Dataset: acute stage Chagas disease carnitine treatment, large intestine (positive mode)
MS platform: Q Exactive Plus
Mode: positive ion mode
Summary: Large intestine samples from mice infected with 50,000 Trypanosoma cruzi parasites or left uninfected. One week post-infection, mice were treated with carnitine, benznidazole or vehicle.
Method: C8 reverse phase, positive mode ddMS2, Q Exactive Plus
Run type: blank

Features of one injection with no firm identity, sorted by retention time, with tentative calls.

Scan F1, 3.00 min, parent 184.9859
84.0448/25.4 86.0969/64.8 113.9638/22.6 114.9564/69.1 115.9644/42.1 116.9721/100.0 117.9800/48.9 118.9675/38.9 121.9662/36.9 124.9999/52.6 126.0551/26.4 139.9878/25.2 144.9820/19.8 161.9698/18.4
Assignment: Likely inorganic or metal-containing ion. This scan alone may not settle the call. (p = 0.78)

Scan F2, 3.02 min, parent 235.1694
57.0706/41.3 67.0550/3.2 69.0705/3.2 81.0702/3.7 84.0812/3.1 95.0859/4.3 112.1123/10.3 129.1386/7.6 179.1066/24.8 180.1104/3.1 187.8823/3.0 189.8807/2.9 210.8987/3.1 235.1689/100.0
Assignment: Ion C15H23O2+, likely [M+H]+ of C15H22O2; structure open. (p = 0.79).
Chance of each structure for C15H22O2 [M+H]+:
  Petasol, C=C(C)C1CC2(C)C(=CC1=O)CCC(O)C2C, p=0.06
  3,5-Di-tert-butylsalicylaldehyde, CC(C)(C)c1cc(C=O)c(O)c(C(C)(C)C)c1, p=0.04
  something else, p=0.90
Assigned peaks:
  235.1689 C15H23O2+ (precursor)
  179.1066 C11H15O2+ (loss of C4H8)
  95.0859 C7H11+
  81.0702 C6H9+
  69.0705 C5H9+
  67.0550 C5H7+
  57.0706 C4H9+

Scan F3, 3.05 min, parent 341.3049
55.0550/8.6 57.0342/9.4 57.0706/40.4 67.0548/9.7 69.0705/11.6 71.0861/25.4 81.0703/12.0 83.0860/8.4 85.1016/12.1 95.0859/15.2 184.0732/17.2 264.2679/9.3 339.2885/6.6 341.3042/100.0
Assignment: Small ions: 95.0859 C7H11+, 85.1016 C6H13+, 83.0860 C6H11+, 81.0703 C6H9+, 71.0861 C5H11+, 69.0705 C5H9+, 67.0548 C5H7+. No formula scored well. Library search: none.

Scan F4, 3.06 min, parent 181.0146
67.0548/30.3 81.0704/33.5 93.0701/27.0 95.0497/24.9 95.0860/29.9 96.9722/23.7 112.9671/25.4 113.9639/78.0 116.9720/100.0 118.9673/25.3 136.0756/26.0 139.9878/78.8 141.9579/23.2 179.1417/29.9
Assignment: Likely inorganic or metal-containing ion. This scan alone may not settle the call. (p = 0.78)

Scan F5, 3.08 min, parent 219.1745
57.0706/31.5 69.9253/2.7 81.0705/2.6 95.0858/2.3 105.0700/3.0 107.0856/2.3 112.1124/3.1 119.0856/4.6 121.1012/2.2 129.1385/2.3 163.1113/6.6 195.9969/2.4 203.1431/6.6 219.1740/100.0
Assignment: [M+H-H2O]+ of C15H24O2; best candidate, uncertain: 3,5-Di-tert-butyl-4-hydroxybenzyl alcohol, CC(C)(C)c1cc(CO)cc(C(C)(C)C)c1O. (p = 0.52).
Chance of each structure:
  3,5-Di-tert-butyl-4-hydroxybenzyl alcohol, CC(C)(C)c1cc(CO)cc(C(C)(C)C)c1O as [M+H-H2O]+, p=0.52
  C=C1C=C(C(C)(C)C)C(=O)C(C(C)(C)C)=C1 as [M+H]+, p=0.05
  something else, p=0.43
Assigned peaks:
  219.1740 C15H23O+ (precursor)
  203.1431 C14H19O+ (loss of CH4)
  163.1113 C11H15O+ (loss of C4H8)
  121.1012 C9H13+ (loss of C6H10O)
  119.0856 C9H11+
  107.0856 C8H11+
  105.0700 C8H9+
  95.0858 C7H11+
  81.0705 C6H9+
  57.0706 C4H9+

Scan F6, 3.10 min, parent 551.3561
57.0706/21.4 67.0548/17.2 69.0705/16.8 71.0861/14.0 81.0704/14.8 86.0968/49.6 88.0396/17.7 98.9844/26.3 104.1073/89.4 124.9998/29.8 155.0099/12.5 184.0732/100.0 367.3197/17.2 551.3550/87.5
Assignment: Small ions: 104.1073 C5H14NO+, 88.0396 C3H6NO2+, 86.0968 C5H12N+, 81.0704 C6H9+, 71.0861 C5H11+, 69.0705 C5H9+, 67.0548 C5H7+. Commonly read as 104.1073 (choline), though other structures fit. No formula scored well. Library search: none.

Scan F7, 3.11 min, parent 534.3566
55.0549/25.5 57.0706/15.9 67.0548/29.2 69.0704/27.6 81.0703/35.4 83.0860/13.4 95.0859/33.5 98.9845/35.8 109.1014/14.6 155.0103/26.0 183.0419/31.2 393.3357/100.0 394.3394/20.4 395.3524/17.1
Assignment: Composition C27H53NO7P+; not identified further. (p = 1.00).
Assigned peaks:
  395.3524 C25H47O3+
  183.0419 C5H12O5P+
  155.0103 C3H8O5P+
  109.1014 C8H13+
  98.9845 H4O4P+
  95.0859 C7H11+
  83.0860 C6H11+
  81.0703 C6H9+
  69.0704 C5H9+
  67.0548 C5H7+
  57.0706 C4H9+
  55.0549 C4H7+

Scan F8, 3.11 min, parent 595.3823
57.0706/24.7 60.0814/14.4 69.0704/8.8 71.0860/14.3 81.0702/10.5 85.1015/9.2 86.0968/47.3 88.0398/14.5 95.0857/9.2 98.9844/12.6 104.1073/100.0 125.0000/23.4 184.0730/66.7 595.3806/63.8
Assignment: Small ions: 104.1073 C5H14NO+, 95.0857 C7H11+, 88.0398 C3H6NO2+, 86.0968 C5H12N+, 85.1015 C6H13+, 81.0702 C6H9+, 71.0860 C5H11+, 69.0704 C5H9+, 60.0814 C3H10N+. Commonly read as 104.1073 (choline), though other structures fit. No formula scored well. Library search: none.

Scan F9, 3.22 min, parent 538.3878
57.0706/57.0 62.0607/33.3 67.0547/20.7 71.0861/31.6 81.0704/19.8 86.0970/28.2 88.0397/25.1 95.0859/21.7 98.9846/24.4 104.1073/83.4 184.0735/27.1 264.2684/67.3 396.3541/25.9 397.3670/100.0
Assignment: Composition C27H57NO7P+; not identified further. (p = 0.99).
Assigned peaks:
  264.2684 C18H34N+
  184.0735 C5H15NO4P+
  104.1073 C5H14NO+
  98.9846 H4O4P+
  95.0859 C7H11+
  88.0397 C3H6NO2+
  86.0970 C5H12N+
  81.0704 C6H9+
  71.0861 C5H11+
  67.0547 C5H7+
  62.0607 C2H8NO+
  57.0706 C4H9+

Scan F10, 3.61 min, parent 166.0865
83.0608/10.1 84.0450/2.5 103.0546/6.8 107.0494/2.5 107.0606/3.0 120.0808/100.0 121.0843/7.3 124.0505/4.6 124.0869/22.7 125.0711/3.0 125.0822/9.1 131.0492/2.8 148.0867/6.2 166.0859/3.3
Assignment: [M+H]+ of C9H11NO2, probably Phenylalanine, NC(Cc1ccccc1)C(=O)O. Class: Carboxylic acids and derivatives. (p = 0.88).
Chance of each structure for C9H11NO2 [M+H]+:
  Phenylalanine, NC(Cc1ccccc1)C(=O)O, p=0.88
  something else, p=0.12
Assigned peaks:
  166.0859 C9H12NO2+ (precursor)
  120.0808 C8H10N+ phenylalanine immonium
  103.0546 C8H7+ (loss of CH5NO2)

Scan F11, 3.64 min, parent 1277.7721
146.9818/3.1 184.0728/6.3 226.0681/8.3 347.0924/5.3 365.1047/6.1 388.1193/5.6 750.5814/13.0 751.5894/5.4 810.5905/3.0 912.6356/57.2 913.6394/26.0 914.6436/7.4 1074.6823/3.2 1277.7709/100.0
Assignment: Tentative composition C62H114N2NaO23+.

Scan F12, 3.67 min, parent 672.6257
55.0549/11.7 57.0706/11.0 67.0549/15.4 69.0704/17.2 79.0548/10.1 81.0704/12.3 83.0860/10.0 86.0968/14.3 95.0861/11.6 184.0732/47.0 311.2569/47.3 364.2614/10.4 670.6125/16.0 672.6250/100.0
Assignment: Small ions: 95.0861 C7H11+, 86.0968 C5H12N+, 83.0860 C6H11+, 81.0704 C6H9+, 79.0548 C6H7+, 69.0704 C5H9+, 67.0549 C5H7+. No formula scored well. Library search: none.

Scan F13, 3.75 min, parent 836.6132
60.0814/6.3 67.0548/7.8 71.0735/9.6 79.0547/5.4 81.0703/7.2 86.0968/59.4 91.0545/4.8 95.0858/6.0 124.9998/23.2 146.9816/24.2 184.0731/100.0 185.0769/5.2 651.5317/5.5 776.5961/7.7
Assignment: Tentative composition C46H88NNaO8P+. This ion alone may not settle the call. (p = 0.71).
Assigned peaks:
  146.9816 C2H5NaO4P+
  95.0858 C7H11+
  91.0545 C7H7+
  86.0968 C5H12N+
  81.0703 C6H9+
  79.0547 C6H7+
  67.0548 C5H7+
  60.0814 C3H10N+

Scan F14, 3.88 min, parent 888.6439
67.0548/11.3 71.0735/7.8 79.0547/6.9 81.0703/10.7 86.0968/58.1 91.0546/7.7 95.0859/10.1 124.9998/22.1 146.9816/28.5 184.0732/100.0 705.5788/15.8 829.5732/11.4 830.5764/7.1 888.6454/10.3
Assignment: Neutral losses: C3H9N to 829.5732. Small ions: 95.0859 C7H11+, 91.0546 C7H7+, 86.0968 C5H12N+, 81.0703 C6H9+, 79.0547 C6H7+, 67.0548 C5H7+. No formula scored well. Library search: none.

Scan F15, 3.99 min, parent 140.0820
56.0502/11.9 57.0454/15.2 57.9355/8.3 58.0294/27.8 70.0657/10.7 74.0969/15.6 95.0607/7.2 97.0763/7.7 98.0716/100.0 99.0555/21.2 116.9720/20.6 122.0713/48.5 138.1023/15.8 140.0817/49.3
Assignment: Ion C6H10N3O+, likely [M+H]+ of C6H9N3O; structure open. (p = 0.86).
Assigned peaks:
  140.0817 C6H10N3O+ (precursor)
  122.0713 C6H8N3+ (loss of H2O)
  99.0555 C4H7N2O+ (loss of C2H3N)
  98.0716 C4H8N3+ (loss of C2H2O)
  97.0763 C5H9N2+ (loss of HNCO)
  95.0607 C5H7N2+ (loss of CH3NO)
  70.0657 C4H8N+ (loss of C2H2N2O)
  58.0294 C2H4NO+ (loss of C4H6N2)
  57.0454 C2H5N2+ (loss of C4H5NO)
  56.0502 C3H6N+ (loss of C3H4N2O)

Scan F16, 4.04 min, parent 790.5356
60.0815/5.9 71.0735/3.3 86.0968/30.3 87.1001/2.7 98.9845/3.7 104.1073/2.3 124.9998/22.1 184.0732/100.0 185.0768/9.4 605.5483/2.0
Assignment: Tentative composition C45H77NO8P+. This scan alone may not settle the call. (p = 0.60).
Assigned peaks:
  184.0732 C5H15NO4P+
  124.9998 C2H6O4P+
  86.0968 C5H12N+
  60.0815 C3H10N+

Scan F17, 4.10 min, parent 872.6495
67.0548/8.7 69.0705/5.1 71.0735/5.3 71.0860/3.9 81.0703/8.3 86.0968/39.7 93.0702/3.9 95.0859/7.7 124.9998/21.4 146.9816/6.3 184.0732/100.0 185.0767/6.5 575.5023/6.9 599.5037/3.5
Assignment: Small ions: 95.0859 C7H11+, 86.0968 C5H12N+, 81.0703 C6H9+, 69.0705 C5H9+, 67.0548 C5H7+. No formula scored well. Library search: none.

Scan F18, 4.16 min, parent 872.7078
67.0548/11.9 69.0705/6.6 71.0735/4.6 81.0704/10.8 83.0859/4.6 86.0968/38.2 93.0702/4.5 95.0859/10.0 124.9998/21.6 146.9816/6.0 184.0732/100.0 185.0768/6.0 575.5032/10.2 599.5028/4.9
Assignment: Small ions: 95.0859 C7H11+, 86.0968 C5H12N+, 81.0704 C6H9+, 69.0705 C5H9+, 67.0548 C5H7+. No formula scored well. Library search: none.

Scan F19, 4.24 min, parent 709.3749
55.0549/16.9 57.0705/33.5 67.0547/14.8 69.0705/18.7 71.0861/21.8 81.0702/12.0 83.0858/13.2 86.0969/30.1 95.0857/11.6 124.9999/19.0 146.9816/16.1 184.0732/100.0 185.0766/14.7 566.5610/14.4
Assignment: Small ions: 95.0857 C7H11+, 86.0969 C5H12N+, 83.0858 C6H11+, 81.0702 C6H9+, 71.0861 C5H11+, 69.0705 C5H9+, 67.0547 C5H7+, 57.0705 C4H9+. No formula scored well. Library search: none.

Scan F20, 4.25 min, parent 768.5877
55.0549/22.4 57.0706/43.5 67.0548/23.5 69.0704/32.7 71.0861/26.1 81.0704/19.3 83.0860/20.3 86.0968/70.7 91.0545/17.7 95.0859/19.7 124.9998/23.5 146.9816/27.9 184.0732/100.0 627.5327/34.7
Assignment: Tentative composition C44H83NO7P+. Class: Glycerophospholipids. (p = 0.85).
Assigned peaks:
  184.0732 C5H15NO4P+
  124.9998 C2H6O4P+
  95.0859 C7H11+
  91.0545 C7H7+
  86.0968 C5H12N+
  83.0860 C6H11+
  81.0704 C6H9+
  71.0861 C5H11+
  69.0704 C5H9+
  67.0548 C5H7+
  57.0706 C4H9+
  55.0549 C4H7+

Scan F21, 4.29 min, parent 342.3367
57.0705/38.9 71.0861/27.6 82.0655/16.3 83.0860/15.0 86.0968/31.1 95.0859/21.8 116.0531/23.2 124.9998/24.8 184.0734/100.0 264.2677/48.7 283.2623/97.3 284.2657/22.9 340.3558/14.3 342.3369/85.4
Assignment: Neutral losses: C3H9N to 283.2623. Small ions: 95.0859 C7H11+, 86.0968 C5H12N+, 83.0860 C6H11+, 82.0655 C5H8N+, 71.0861 C5H11+, 57.0705 C4H9+. No formula scored well. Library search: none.

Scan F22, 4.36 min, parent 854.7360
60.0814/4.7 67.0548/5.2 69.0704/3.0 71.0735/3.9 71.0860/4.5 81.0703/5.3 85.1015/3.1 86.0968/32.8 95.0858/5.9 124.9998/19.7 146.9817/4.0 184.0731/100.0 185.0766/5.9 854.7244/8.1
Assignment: Small ions: 95.0858 C7H11+, 86.0968 C5H12N+, 81.0703 C6H9+, 67.0548 C5H7+. No formula scored well. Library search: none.

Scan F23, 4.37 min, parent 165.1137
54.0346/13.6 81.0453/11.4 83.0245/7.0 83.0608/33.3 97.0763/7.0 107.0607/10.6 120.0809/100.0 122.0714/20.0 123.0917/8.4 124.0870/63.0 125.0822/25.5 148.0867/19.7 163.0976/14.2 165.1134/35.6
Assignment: Composition C8H13N4+; not identified further. (p = 1.00).
Assigned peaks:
  165.1134 C8H13N4+ (precursor)
  148.0867 C8H10N3+ (loss of NH3)
  125.0822 C5H9N4+ (loss of C3H4)
  124.0870 C6H10N3+ (loss of C2H3N)
  123.0917 C7H11N2+ (loss of CH2N2)
  122.0714 C6H8N3+ (loss of C2H5N)
  107.0607 C6H7N2+ (loss of C2H6N2)
  97.0763 C5H9N2+ (loss of C3H4N2)
  83.0608 C4H7N2+ (loss of C4H6N2)
  81.0453 C4H5N2+ (loss of C4H8N2)
  54.0346 C3H4N+

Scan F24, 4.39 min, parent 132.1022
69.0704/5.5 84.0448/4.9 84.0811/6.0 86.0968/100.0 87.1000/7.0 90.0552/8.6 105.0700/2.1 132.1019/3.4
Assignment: Tentatively Leucine, CC(C)CC(N)C(=O)O or a related isomer (C6H13NO2, [M+H]+). (p = 0.64).
Chance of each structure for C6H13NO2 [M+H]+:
  Leucine, CC(C)CC(N)C(=O)O, p=0.64
  Isoleucine, CCC(C)C(N)C(=O)O, p=0.05
  something else, p=0.31
Assigned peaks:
  132.1019 C6H14NO2+ (precursor)
  90.0552 C3H8NO2+ (loss of C3H6)
  86.0968 C5H12N+ (loss of CH2O2)
  84.0811 C5H10N+ (loss of CH4O2)
  84.0448 C4H6NO+ (loss of C2H8O)
  69.0704 C5H9+ (loss of CH5NO2)

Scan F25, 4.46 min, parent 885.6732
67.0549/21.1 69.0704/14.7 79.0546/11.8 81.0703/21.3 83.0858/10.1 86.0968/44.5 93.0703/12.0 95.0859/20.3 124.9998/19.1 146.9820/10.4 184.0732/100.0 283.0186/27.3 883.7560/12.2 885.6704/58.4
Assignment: Small ions: 95.0859 C7H11+, 93.0703 C7H9+, 86.0968 C5H12N+, 83.0858 C6H11+, 81.0703 C6H9+, 79.0546 C6H7+, 69.0704 C5H9+, 67.0549 C5H7+. No formula scored well. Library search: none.

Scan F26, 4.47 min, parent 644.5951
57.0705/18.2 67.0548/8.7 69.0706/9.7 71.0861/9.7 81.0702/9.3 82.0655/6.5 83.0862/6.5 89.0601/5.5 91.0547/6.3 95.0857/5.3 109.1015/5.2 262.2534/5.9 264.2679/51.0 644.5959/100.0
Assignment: Tentative composition C40H79NNaO3+. (p = 0.57).
Assigned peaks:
  644.5959 C40H79NNaO3+ (precursor)
  262.2534 C18H32N+
  109.1015 C8H13+
  95.0857 C7H11+
  91.0547 C7H7+
  83.0862 C6H11+
  82.0655 C5H8N+
  81.0702 C6H9+
  71.0861 C5H11+
  69.0706 C5H9+
  67.0548 C5H7+
  57.0705 C4H9+

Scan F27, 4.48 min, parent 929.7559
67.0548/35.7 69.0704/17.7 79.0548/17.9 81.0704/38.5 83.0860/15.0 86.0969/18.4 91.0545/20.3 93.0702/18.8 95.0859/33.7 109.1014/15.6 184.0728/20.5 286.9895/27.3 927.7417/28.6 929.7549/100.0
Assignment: Small ions: 109.1014 C8H13+, 95.0859 C7H11+, 93.0702 C7H9+, 91.0545 C7H7+, 86.0969 C5H12N+, 83.0860 C6H11+, 81.0704 C6H9+, 79.0548 C6H7+, 69.0704 C5H9+, 67.0548 C5H7+. Commonly read as 91.0545 (benzyl or tropylium), though other structures fit. No formula scored well. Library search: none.

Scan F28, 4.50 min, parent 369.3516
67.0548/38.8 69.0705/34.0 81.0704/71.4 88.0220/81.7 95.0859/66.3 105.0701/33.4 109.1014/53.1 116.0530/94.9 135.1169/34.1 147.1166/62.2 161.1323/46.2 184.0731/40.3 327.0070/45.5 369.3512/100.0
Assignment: Small ions: 161.1323 C12H17+, 147.1166 C11H15+, 135.1169 C10H15+, 109.1014 C8H13+, 105.0701 C8H9+, 95.0859 C7H11+, 81.0704 C6H9+, 69.0705 C5H9+, 67.0548 C5H7+. No formula scored well. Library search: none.

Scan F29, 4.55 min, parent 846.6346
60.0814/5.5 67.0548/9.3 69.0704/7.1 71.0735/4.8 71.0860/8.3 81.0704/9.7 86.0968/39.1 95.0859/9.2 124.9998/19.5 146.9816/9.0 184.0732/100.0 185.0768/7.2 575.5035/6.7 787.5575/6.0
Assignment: Tentative composition C48H90NNaO7P+. This ion alone may not settle the call. (p = 0.88).
Assigned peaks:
  146.9816 C2H5NaO4P+
  95.0859 C7H11+
  86.0968 C5H12N+
  81.0704 C6H9+
  71.0860 C5H11+
  69.0704 C5H9+
  67.0548 C5H7+
  60.0814 C3H10N+
